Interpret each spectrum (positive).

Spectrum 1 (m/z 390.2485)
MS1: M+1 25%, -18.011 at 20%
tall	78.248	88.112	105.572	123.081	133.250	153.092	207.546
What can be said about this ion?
Tentative composition C19H36NO7+. This scan alone may not settle the call. Retention time: 0.0 min. CE 30.

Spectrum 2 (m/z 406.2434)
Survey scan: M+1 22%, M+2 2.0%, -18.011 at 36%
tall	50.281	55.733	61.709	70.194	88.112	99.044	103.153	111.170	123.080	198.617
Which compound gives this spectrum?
Tentative composition C19H36NO8+. This scan alone may not settle the call. Some main peaks are unassigned, so the spectrum may be mixed. Retention time: 0.0 min. CE 30.

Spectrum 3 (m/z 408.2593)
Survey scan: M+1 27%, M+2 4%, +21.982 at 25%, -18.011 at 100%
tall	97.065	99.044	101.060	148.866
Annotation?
Tentative composition C19H38NO8+. This scan alone may not settle the call. Retention time: 0.0 min. CE 30.
Peaks: 101.060: C5H9O2+; 99.044: C5H7O2+; 97.065: C6H9O+

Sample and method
Organism: Caenorhabditis elegans
Acquired on: Thermo Orbitrap ID-X Tribrid
Sample metadata: time: day 1 adult; method: positive mode lipidomics, C18; material: whole worms (day 1 adults); medium: NGM plates with OP50, 51 mM NaCl; genotype: osm-8(dr170) ptr-23(dr180) double mutant; sample source: C.Elegans tissue
Project: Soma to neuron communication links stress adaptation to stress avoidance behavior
